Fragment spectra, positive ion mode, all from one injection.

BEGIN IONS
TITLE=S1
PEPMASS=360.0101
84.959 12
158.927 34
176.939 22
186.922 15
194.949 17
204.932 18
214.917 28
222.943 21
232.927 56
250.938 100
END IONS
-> Likely inorganic or metal-containing ion. Confidence 0.80. RT 13 s.

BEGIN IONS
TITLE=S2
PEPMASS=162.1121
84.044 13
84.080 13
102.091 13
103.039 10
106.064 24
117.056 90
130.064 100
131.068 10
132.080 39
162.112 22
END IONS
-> Ion formula C7H16NO3+; adduct and structure open. Much of the strong signal is not assigned to this ion. RT 16 s.

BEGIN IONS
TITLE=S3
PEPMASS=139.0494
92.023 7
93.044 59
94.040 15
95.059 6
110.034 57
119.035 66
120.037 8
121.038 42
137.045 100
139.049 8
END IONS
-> Likely formula C6H6N2O2 ([M+H]+, ion C6H7N2O2+). Much of the strong signal is not assigned to this ion. RT 20 s.

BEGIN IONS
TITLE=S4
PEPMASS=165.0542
77.039 17 C6H5+ (C3H4O3 lost)
91.054 52 C7H7+ (C2H2O3 lost)
95.049 100 C6H7O+ (C3H2O2 lost)
103.053 17 C8H7+ (CH2O3 lost)
105.045 19
117.057 76
119.048 40 C8H7O+ (CH2O2 lost)
123.043 59 C7H7O2+ (C2H2O lost)
130.065 62
132.081 24
END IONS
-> Ion formula probably C9H9O3+. Confidence 0.64. RT 21 s.

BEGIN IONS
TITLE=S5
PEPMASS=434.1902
127.086 17 C6H11N2O+
169.096 39 C8H13N2O2+
173.128 29 C8H17N2O2+
201.068 30
217.082 16
234.108 14
323.155 16 C12H27N4O2S2+ (C5H5NO2 lost)
332.147 15 C14H26N3O2S2+ (C3H6N2O2 lost)
392.179 16 C15H30N5O3S2+ (C2H2O lost)
434.189 100 C17H32N5O4S2+ (precursor)
END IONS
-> Likely formula C17H31N5O4S2 ([M+H]+, ion C17H32N5O4S2+). This scan alone may not settle the call. Confidence 0.79. RT 26 s.

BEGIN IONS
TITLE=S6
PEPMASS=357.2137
70.064 36 C4H8N+
86.096 28 C5H12N+
110.071 18 C5H8N3+
130.050 68 C5H8NO3+
136.074 40 C8H10NO+
147.075 90 C5H11N2O3+
165.055 25
182.079 19 C9H12NO3+ (C7H17N3O2 lost)
183.149 100 C10H19N2O+ (C6H10N2O4 lost)
260.161 21
END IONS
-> Ion formula probably C16H29N4O5+. This spectrum alone may not be enough to confirm it. Confidence 0.67. RT 27 s.
Structure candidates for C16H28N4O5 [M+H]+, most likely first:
  Gln-Pro-Ile, CCC(C)C(NC(=O)C1CCCN1C(=O)C(N)CCC(N)=O)C(=O)O (0.12)
  none of these (0.88)

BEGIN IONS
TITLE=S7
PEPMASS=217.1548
70.065 26 C4H8N+ (C6H13NO3 lost)
72.081 100 C4H10N+ (C6H11NO3 lost)
84.081 29 C5H10N+ (C5H11NO3 lost)
86.094 6 C5H12N+ (C5H9NO3 lost)
112.086 10
116.070 65 C5H10NO2+ (C5H11NO lost)
118.086 8 C5H12NO2+ (C5H9NO lost)
125.069 6
129.101 6
138.125 6 C9H16N+ (CH5NO3 lost)
END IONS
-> Likely formula C10H20N2O3 ([M+H]+, ion C10H21N2O3+). Class: Carboxylic acids and derivatives. This scan alone may not settle the call. Confidence 0.82. RT 29 s.

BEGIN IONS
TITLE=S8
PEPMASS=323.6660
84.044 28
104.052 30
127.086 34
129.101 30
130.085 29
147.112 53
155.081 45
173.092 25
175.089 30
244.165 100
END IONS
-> Small ions: 84.044 C4H6NO+. RT 29 s.

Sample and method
Organism or sample type: Mus musculus
MS platform: impact
Study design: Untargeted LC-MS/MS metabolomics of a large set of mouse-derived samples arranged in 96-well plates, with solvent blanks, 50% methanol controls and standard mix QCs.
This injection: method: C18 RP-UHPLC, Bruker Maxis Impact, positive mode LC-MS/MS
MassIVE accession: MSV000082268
